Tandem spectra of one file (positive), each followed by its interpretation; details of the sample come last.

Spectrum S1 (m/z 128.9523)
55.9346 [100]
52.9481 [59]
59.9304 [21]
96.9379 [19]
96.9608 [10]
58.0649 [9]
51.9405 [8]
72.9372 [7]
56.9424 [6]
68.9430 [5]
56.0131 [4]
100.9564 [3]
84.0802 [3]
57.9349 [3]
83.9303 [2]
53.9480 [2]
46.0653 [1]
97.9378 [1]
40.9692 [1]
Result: Reads as inorganic or metal-containing ion. (p = 0.80).

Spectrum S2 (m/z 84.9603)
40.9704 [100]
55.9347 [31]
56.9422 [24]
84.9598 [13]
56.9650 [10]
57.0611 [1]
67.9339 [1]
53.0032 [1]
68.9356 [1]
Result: Reads as inorganic or metal-containing ion. (p = 0.80).

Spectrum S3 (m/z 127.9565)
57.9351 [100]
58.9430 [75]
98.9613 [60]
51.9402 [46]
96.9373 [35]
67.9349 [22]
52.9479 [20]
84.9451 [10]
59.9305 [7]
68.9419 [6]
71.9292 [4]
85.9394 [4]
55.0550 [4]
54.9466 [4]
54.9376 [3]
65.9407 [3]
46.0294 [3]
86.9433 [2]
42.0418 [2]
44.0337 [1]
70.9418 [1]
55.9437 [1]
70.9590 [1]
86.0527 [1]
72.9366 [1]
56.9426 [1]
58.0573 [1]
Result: Reads as inorganic or metal-containing ion. (p = 0.80).

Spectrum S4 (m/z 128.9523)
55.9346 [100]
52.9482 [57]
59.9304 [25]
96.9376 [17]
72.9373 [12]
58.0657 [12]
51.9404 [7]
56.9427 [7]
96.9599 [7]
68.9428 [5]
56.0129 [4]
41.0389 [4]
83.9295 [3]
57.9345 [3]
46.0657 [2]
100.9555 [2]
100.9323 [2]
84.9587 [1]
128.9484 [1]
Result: Reads as inorganic or metal-containing ion. (p = 0.80).

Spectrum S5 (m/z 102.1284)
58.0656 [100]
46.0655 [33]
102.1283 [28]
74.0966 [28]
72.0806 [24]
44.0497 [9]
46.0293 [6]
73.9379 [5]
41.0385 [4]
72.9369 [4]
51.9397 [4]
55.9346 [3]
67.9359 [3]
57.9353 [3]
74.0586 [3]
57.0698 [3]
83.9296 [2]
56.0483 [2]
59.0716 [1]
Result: Likely Triethylamine, CCN(CC)CC (C6H15N, [M+H]+). Likely class: Organonitrogen compounds. (p = 0.80).
Peak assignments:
  m/z 102.1283 C6H16N+ precursor
  m/z 74.0966 C4H12N+ (C2H4 lost)
  m/z 72.0806 C4H10N+ (C2H6 lost)
  m/z 58.0656 C3H8N+ (C3H8 lost)
  m/z 46.0655 C2H8N+ (C4H8 lost)
  m/z 44.0497 C2H6N+ (C4H10 lost)
  m/z 41.0385 C3H5+ (C3H11N lost)
Chance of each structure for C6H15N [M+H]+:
  Triethylamine, CCN(CC)CC: 80%
  none of these: 20%

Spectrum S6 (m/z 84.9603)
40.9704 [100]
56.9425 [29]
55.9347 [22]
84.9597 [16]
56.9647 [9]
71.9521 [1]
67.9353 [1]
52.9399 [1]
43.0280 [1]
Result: Reads as inorganic or metal-containing ion. (p = 0.80).

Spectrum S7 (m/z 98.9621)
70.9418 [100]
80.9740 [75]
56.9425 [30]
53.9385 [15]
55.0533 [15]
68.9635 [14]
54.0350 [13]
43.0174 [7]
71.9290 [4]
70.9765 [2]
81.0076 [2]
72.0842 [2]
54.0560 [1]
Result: Reads as inorganic or metal-containing ion. (p = 0.80).

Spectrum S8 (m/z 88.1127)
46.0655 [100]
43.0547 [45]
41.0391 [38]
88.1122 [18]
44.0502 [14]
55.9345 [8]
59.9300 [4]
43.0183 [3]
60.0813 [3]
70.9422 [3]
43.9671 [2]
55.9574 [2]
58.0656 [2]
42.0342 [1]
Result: Ion C5H14N+, likely [M+H]+ of C5H13N; structure open. Likely class: Organonitrogen compounds. (p = 0.89).
Peak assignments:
  m/z 88.1122 C5H14N+ precursor
  m/z 46.0655 C2H8N+ (C3H6 lost)
  m/z 44.0502 C2H6N+ (C3H8 lost)
  m/z 43.0547 C3H7+ (C2H7N lost)
  m/z 41.0391 C3H5+ (C2H9N lost)
Chance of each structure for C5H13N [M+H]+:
  N-ethylpropan-1-amine, CCCNCC: 16%
  N,N-dimethylpropan-1-amine, CCCN(C)C: 8%
  N-ethylpropan-2-amine, CCNC(C)C: 4%
  methanidyl-methyl-propan-2-ylazanium, [CH2-][NH+](C)C(C)C: 3%
  none of these: 69%

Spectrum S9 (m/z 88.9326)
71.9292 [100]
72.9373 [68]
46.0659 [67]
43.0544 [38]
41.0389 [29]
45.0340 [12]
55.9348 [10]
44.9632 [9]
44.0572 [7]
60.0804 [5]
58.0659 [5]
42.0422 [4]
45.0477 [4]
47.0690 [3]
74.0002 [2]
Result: Probably not a sample metabolite as such: iron adduct ion, FeHO2+. (p = 0.97).

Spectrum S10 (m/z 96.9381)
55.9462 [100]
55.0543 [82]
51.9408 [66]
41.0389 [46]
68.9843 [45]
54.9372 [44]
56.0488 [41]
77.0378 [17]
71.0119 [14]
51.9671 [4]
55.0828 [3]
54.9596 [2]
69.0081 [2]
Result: Reads as inorganic or metal-containing ion. (p = 0.80).

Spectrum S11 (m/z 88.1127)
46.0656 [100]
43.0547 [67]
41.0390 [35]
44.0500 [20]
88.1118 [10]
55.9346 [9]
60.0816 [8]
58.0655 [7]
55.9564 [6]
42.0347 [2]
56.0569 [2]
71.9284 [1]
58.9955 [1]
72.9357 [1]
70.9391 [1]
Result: Ion C5H14N+, likely [M+H]+ of C5H13N; structure open. Likely class: Organonitrogen compounds. (p = 0.89).
Peak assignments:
  m/z 88.1118 C5H14N+ precursor
  m/z 60.0816 C3H10N+ (C2H4 lost)
  m/z 58.0655 C3H8N+ (C2H6 lost)
  m/z 46.0656 C2H8N+ (C3H6 lost)
  m/z 44.0500 C2H6N+ (C3H8 lost)
  m/z 43.0547 C3H7+ (C2H7N lost)
  m/z 41.0390 C3H5+ (C2H9N lost)
Chance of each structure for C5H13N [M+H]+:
  N-ethylpropan-1-amine, CCCNCC: 16%
  N,N-dimethylpropan-1-amine, CCCN(C)C: 8%
  N-ethylpropan-2-amine, CCNC(C)C: 4%
  methanidyl-methyl-propan-2-ylazanium, [CH2-][NH+](C)C(C)C: 3%
  none of these: 69%

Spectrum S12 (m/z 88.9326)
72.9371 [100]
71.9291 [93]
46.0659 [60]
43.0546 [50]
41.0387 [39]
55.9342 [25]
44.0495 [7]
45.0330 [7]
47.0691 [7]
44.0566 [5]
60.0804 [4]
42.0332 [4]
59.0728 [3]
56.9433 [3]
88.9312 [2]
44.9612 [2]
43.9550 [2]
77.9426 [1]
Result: Probably not a sample metabolite as such: iron adduct ion, FeHO2+. (p = 0.97).

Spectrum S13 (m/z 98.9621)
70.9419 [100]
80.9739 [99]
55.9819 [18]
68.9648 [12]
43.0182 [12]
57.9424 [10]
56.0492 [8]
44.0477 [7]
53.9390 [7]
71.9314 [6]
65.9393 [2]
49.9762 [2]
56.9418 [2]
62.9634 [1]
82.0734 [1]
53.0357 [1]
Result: Reads as inorganic or metal-containing ion. (p = 0.80).

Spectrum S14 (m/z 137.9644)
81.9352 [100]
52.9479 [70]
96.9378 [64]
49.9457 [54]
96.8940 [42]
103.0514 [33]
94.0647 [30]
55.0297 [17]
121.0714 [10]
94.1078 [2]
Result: Reads as inorganic or metal-containing ion. (p = 0.80).

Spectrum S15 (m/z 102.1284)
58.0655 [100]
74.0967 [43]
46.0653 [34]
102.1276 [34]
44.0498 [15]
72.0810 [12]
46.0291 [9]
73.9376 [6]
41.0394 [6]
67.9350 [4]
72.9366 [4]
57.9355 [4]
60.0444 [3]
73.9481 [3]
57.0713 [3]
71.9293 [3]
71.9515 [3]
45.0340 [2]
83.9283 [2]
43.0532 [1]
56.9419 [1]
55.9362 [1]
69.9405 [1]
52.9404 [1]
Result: Likely Triethylamine, CCN(CC)CC (C6H15N, [M+H]+). Likely class: Organonitrogen compounds. (p = 0.80).
Peak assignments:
  m/z 102.1276 C6H16N+ precursor
  m/z 74.0967 C4H12N+ (C2H4 lost)
  m/z 72.0810 C4H10N+ (C2H6 lost)
  m/z 58.0655 C3H8N+ (C3H8 lost)
  m/z 46.0653 C2H8N+ (C4H8 lost)
  m/z 44.0498 C2H6N+ (C4H10 lost)
  m/z 41.0394 C3H5+ (C3H11N lost)
Chance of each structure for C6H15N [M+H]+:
  Triethylamine, CCN(CC)CC: 80%
  none of these: 20%

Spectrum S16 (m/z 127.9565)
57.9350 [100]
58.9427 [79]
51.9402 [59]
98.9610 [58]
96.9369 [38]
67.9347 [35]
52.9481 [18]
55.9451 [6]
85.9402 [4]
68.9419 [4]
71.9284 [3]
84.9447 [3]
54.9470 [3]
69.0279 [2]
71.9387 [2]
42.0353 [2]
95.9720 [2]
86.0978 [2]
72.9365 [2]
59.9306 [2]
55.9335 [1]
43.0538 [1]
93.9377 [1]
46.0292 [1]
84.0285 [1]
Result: Reads as inorganic or metal-containing ion. (p = 0.80).

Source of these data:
Source: Homo sapiens
MS platform: 6545 Q-TOF LC/MS
Dose: 30 uL injection
Project: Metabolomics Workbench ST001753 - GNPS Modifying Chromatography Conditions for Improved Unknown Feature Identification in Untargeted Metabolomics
Tags: GNPS
